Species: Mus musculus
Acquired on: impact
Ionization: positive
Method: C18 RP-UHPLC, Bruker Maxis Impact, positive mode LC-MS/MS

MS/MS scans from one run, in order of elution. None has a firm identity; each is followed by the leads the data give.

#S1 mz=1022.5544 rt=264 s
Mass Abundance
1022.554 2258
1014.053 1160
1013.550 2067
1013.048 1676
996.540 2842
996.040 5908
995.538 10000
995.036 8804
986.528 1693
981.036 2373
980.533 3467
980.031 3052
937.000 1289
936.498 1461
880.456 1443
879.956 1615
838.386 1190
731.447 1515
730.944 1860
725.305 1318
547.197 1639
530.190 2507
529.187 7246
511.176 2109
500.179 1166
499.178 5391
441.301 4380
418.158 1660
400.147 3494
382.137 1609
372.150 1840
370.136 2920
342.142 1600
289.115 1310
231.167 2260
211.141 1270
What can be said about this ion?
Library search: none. No confident formula. Losses from the precursor: HCN to 995.538, 2 H2O to 986.528.

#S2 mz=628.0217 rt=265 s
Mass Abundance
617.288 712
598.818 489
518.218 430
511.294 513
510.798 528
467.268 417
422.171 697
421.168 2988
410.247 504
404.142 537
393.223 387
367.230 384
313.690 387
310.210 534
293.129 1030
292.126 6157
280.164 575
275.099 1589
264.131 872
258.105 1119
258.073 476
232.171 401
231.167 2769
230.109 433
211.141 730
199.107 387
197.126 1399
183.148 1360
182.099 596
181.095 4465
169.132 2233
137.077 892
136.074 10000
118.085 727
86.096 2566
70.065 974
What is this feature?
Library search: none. No confident formula. Low-mass fragments fit 118.085 C5H12NO2+, 86.096 C5H12N+, 70.065 C4H8N+. Commonly read as 86.096 (leucine or isoleucine immonium), though other structures fit.

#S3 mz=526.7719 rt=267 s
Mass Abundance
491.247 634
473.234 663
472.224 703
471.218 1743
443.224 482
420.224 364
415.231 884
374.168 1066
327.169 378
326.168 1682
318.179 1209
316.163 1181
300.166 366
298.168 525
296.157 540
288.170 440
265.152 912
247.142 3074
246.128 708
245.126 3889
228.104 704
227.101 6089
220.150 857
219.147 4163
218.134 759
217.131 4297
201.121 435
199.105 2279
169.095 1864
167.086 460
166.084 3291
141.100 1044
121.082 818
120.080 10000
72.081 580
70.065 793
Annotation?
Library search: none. No confident formula. Low-mass fragments fit 72.081 C4H10N+, 70.065 C4H8N+.

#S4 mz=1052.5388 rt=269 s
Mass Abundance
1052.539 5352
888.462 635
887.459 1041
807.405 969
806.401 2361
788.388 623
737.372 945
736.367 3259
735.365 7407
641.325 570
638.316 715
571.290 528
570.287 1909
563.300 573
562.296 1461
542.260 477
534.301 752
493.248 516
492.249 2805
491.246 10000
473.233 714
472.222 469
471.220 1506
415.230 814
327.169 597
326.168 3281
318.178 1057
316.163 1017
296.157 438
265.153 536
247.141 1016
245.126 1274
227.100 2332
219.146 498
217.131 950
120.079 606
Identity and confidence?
[M+H]+ of C55H73N9O12; a weak lead is CC(NC(=O)C(NC(=O)C(N)Cc1ccccc1)C(C)C)C(=O)N1CCCC1C(=O)NC(Cc1ccccc1)C(=O)N1CCCC1C(=O)NC(CCC(=O)O)C(=O)NC(C(=O)NC(Cc1ccccc1)C(=O)O)C(C)C or something close to it. Likely class: Carboxylic acids and derivatives. A better scan would help confirm this.
Peak assignments: 1052.539 C55H74N9O12+ (precursor); 120.079 C8H10N+
Structure candidates for C55H73N9O12 [M+H]+, most likely first: CC(NC(=O)C(NC(=O)C(N)Cc1ccccc1)C(C)C)C(=O)N1CCCC1C(=O)NC(Cc1ccccc1)C(=O)N1CCCC1C(=O)NC(CCC(=O)O)C(=O)NC(C(=O)NC(Cc1ccccc1)C(=O)O)C(C)C 0.61; none of these 0.39

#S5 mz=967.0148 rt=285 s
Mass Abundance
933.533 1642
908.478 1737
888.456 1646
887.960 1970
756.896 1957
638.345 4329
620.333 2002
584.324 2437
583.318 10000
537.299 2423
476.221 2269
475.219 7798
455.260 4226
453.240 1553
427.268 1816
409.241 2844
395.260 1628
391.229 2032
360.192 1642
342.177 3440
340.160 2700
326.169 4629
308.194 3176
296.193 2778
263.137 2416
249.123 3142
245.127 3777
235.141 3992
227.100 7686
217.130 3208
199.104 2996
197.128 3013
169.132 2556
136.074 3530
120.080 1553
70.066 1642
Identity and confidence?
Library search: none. No confident formula. Low-mass fragments fit 70.066 C4H8N+. Commonly read as 70.066 (proline immonium), though other structures fit.

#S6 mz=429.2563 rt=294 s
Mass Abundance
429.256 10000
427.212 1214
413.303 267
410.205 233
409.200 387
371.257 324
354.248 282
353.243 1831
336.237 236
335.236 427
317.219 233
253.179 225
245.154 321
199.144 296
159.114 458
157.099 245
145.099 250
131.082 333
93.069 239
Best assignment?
Tentative composition C24H38NaO5+. A better scan would help confirm this.
Peak assignments: 429.256 C24H38NaO5+ (precursor); 245.154 C16H21O2+ (loss of C8H17NaO3); 93.069 C7H9+

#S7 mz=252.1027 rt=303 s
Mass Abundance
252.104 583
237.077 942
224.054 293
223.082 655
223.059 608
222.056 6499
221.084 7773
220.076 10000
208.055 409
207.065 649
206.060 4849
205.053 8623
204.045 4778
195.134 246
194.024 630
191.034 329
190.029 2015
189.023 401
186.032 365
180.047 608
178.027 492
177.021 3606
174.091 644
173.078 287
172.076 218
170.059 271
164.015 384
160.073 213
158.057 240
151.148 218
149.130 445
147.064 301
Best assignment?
Likely metal adduct ion.

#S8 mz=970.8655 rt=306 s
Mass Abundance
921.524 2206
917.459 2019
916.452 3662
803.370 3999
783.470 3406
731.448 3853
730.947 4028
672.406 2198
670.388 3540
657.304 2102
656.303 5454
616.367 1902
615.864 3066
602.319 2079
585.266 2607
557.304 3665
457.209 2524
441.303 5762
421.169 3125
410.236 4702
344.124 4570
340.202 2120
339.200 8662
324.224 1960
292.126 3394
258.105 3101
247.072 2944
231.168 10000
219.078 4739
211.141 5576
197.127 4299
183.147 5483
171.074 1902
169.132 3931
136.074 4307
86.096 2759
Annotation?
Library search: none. No confident formula. Low-mass fragments fit 86.096 C5H12N+. Commonly read as 86.096 (leucine or isoleucine immonium), though other structures fit.

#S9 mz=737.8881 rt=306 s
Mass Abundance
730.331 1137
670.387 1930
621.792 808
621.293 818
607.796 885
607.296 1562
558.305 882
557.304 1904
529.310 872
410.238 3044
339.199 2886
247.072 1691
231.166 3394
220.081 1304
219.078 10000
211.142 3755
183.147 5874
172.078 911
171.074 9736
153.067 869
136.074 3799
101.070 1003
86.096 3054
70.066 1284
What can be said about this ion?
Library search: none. No confident formula. Low-mass fragments fit 101.070 C4H9N2O+, 86.096 C5H12N+, 70.066 C4H8N+. Commonly read as 86.096 (leucine or isoleucine immonium), though other structures fit.

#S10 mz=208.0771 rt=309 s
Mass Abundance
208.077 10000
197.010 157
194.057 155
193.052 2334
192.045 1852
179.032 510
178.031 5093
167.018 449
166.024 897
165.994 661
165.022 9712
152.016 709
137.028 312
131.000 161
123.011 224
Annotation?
C11H14NOS+; most likely C11H13NOS as [M+H]+. No structure assigned. A better scan would help confirm this.
Peak assignments: 208.077 C11H14NOS+ (precursor); 192.045 C10H10NOS+ (loss of CH4); 178.031 C9H8NOS+ (loss of C2H6); 152.016 C7H6NOS+ (loss of C4H8)

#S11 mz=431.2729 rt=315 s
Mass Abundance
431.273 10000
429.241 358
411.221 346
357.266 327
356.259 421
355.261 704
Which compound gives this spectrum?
Ion formula C24H40NaO5+; adduct and structure open. A better scan would help confirm this.
Peak assignments: 431.273 C24H40NaO5+ (precursor); 357.266 C20H37O5+ (loss of C4H3Na)

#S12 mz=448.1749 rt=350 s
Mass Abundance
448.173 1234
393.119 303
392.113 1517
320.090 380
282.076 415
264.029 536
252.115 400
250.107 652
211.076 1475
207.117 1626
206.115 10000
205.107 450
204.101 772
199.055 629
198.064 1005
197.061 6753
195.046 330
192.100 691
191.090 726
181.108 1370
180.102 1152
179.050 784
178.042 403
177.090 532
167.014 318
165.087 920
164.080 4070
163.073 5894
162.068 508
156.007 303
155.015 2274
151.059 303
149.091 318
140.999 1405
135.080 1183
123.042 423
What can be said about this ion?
C23H30NO6S+; most likely C23H29NO6S as [M+H]+. No structure assigned. A better scan would help confirm this.
Peak assignments: 448.173 C23H30NO6S+ (precursor); 392.113 C19H22NO6S+ (loss of C4H8); 264.029 C12H10NO4S+ (loss of C11H20O2); 250.107 C13H16NO4+ (loss of C10H14O2S); 206.115 C12H16NO2+; 205.107 C9H17O5+; 204.101 C12H14NO2+; 192.100 C11H14NO2+; 181.108 C7H17O5+; 180.102 C10H14NO2+; 177.090 C11H13O2+; 163.073 C10H11O2+; 155.015 C7H7O2S+; 140.999 C6H5O2S+; 135.080 C9H11O+; 123.042 C7H7O2+

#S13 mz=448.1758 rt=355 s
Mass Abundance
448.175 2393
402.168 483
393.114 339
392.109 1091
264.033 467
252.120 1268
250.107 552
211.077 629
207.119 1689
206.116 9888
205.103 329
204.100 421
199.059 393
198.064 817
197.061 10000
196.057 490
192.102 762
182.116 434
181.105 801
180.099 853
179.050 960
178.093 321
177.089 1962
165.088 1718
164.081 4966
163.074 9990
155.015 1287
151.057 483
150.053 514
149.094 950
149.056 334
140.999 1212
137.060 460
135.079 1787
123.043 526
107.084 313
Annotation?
C23H30NO6S+; most likely C23H29NO6S as [M+H]+. No structure assigned. A better scan would help confirm this.
Peak assignments: 448.175 C23H30NO6S+ (precursor); 402.168 C22H28NO4S+ (loss of CH2O2); 264.033 C12H10NO4S+ (loss of C11H20O2); 252.120 C13H18NO4+ (loss of C10H12O2S); 206.116 C12H16NO2+; 204.100 C12H14NO2+; 192.102 C11H14NO2+; 182.116 C10H16NO2+; 179.050 C13H7O+; 177.089 C11H13O2+; 163.074 C10H11O2+; 155.015 C7H7O2S+; 151.057 C9H11S+; 150.053 C8H8NO2+; 149.094 C10H13O+; 140.999 C6H5O2S+; 137.060 C8H9O2+; 135.079 C9H11O+; 123.043 C7H7O2+

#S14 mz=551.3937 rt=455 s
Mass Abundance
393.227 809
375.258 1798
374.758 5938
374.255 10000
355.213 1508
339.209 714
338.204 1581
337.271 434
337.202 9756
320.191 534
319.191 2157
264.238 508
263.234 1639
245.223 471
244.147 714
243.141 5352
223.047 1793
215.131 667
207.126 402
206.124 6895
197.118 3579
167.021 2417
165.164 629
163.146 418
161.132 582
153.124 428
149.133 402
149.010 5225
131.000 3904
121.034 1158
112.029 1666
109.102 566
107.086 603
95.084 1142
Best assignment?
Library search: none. No confident formula. Low-mass fragments fit 109.102 C8H13+, 107.086 C8H11+.

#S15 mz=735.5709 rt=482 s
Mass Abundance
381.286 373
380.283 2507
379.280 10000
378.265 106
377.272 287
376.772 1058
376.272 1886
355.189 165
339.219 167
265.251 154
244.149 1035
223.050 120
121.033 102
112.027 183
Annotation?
Tentative composition C42H80NaO8+. A better scan would help confirm this.

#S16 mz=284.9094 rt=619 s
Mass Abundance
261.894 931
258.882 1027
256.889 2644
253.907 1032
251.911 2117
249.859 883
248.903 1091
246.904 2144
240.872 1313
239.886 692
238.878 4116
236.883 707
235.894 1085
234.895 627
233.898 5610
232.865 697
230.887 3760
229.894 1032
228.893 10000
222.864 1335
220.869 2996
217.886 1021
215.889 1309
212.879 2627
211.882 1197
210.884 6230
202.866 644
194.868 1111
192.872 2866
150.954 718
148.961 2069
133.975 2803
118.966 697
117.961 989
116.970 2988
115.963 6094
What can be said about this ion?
Likely inorganic or metal-containing ion.
